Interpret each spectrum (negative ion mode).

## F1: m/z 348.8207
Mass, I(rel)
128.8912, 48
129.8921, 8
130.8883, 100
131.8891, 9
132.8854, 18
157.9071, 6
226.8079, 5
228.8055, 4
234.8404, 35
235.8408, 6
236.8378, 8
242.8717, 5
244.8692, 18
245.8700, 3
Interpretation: Likely inorganic or metal-containing ion. Retention 445 s. Collision energy 40.

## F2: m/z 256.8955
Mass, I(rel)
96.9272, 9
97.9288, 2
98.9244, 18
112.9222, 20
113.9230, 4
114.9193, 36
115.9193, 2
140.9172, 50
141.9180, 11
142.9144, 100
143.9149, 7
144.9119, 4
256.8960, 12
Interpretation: Likely inorganic or metal-containing ion. Retention 445 s. Collision energy 40.

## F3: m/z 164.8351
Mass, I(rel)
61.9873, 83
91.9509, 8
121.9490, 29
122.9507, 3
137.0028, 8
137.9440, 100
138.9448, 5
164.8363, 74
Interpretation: Likely inorganic or metal-containing ion. The spectrum may be mixed. Retention 446 s. Collision energy 40.

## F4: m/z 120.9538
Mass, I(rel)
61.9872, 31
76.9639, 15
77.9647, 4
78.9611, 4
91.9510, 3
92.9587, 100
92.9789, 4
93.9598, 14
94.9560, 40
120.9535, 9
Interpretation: Likely inorganic or metal-containing ion. Retention 446 s. Collision energy 40.

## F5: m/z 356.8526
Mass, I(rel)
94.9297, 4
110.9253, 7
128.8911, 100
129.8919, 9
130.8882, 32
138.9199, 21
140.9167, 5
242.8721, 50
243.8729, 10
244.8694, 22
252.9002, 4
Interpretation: Likely inorganic or metal-containing ion. Retention 446 s. Collision energy 40.

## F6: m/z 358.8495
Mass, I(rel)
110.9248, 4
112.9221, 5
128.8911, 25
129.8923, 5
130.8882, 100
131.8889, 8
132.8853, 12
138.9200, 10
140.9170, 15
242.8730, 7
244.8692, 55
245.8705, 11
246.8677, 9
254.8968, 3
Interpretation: Likely inorganic or metal-containing ion. Retention 445 s. Collision energy 40.

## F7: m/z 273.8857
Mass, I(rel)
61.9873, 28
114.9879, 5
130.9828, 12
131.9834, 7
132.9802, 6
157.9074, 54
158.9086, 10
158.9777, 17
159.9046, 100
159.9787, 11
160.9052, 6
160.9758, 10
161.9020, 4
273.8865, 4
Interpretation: Likely inorganic or metal-containing ion. Retention 445 s. Collision energy 40.

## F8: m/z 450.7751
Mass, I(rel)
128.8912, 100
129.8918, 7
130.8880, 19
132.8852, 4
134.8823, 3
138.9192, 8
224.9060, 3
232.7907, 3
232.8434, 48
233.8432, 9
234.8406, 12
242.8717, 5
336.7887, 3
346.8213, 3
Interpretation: Likely inorganic or metal-containing ion. Retention 446 s. Collision energy 40.

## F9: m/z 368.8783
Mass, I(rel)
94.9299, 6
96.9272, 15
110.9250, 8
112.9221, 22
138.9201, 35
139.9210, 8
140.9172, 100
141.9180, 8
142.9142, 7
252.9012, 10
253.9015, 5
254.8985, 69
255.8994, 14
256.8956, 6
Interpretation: Likely inorganic or metal-containing ion. Retention 447 s. Collision energy 40.

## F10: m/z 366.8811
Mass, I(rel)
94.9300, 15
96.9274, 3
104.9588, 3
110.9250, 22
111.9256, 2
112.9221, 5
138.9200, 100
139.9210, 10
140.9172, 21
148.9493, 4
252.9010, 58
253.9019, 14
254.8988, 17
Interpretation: Likely inorganic or metal-containing ion. Retention 446 s. Collision energy 40.

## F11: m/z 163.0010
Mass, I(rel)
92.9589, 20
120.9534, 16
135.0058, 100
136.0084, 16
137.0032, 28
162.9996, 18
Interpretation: Mass differences fit CO to 135.0058. The spectrum may be mixed. Retention 447 s. Collision energy 40.

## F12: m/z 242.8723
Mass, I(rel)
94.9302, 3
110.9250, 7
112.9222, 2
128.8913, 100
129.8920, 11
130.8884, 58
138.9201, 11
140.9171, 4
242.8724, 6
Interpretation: Likely inorganic or metal-containing ion. Retention 447 s. Collision energy 40.

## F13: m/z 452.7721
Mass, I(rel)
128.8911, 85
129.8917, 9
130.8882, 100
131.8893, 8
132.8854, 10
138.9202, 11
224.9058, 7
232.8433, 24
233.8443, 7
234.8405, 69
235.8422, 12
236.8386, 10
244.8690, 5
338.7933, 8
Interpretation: Likely inorganic or metal-containing ion. Retention 445 s. Collision energy 40.

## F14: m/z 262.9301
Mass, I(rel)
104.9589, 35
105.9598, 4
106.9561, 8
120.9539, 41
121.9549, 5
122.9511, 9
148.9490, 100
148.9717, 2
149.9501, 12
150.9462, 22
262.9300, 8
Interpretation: Likely inorganic or metal-containing ion. Retention 447 s. Collision energy 40.

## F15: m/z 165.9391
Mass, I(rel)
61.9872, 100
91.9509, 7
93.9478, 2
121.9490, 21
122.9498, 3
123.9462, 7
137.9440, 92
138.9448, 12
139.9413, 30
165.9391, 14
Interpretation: Likely inorganic or metal-containing ion. Retention 446 s. Collision energy 40.

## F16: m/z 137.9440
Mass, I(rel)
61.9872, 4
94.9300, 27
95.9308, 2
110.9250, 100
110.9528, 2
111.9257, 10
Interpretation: Likely inorganic or metal-containing ion. Retention 446 s. Collision energy 40.

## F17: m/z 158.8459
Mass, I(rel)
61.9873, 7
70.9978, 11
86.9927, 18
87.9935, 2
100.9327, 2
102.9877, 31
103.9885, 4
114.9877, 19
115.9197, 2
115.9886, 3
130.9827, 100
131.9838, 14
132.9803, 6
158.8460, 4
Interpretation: Likely inorganic or metal-containing ion. A better scan would help confirm this. The spectrum may be mixed. Retention 447 s. Collision energy 40.

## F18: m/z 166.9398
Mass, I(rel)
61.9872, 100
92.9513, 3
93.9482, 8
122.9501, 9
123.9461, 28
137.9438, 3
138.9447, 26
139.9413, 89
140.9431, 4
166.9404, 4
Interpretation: Likely inorganic or metal-containing ion. Retention 446 s. Collision energy 40.

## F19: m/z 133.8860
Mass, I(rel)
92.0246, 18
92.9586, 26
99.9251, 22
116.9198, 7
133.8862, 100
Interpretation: Likely inorganic or metal-containing ion. Retention 447 s. Collision energy 40.

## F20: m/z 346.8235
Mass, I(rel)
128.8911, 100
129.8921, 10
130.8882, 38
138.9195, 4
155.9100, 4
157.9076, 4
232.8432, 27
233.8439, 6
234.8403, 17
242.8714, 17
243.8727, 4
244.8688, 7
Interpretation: Likely inorganic or metal-containing ion. Retention 445 s. Collision energy 40.

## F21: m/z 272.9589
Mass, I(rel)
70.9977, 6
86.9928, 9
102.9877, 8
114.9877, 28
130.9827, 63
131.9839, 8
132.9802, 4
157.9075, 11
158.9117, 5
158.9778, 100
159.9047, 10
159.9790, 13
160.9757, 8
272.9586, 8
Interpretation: Likely inorganic or metal-containing ion. Retention 447 s. Collision energy 40.

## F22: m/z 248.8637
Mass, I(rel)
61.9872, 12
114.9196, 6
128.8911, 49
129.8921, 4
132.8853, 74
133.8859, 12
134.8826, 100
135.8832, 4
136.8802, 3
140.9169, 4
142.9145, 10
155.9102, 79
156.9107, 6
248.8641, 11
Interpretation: Likely inorganic or metal-containing ion. Retention 445 s. Collision energy 40.

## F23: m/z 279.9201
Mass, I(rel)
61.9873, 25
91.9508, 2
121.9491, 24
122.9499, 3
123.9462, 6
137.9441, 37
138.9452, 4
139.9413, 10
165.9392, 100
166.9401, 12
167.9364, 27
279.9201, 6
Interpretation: Likely inorganic or metal-containing ion. Retention 447 s. Collision energy 40.

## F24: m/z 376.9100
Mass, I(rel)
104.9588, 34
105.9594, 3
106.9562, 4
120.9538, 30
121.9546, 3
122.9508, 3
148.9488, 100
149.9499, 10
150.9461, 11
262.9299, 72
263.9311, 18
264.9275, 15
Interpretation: Likely inorganic or metal-containing ion. Retention 447 s. Collision energy 40.

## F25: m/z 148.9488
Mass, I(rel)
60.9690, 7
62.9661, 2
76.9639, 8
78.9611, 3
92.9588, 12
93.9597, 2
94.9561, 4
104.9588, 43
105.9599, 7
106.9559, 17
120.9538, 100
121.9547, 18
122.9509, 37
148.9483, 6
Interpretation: Likely inorganic or metal-containing ion. Retention 446 s. Collision energy 40.

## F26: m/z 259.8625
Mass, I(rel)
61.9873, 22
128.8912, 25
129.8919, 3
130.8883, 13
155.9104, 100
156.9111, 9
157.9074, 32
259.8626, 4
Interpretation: Likely inorganic or metal-containing ion. Retention 445 s. Collision energy 40.

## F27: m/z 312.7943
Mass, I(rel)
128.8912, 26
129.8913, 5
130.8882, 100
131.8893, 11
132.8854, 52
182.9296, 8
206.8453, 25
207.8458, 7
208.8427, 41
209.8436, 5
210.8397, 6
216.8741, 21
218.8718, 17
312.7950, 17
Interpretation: Likely inorganic or metal-containing ion. Retention 444 s. Collision energy 40.

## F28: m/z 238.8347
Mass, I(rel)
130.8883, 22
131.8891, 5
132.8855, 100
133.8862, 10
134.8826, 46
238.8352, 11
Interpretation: Likely inorganic or metal-containing ion. Retention 445 s. Collision energy 40.

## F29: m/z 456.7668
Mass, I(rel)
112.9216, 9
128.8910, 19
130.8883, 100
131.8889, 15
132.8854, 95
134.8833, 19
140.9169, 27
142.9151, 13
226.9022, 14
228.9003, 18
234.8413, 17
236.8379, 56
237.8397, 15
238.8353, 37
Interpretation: Likely inorganic or metal-containing ion. Retention 446 s. Collision energy 40.

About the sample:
Species: Homo sapiens
Acquired on: Thermo Orbitrap Exploris 120
Method: negative ion mode, C18
Material: whole blood
Sample: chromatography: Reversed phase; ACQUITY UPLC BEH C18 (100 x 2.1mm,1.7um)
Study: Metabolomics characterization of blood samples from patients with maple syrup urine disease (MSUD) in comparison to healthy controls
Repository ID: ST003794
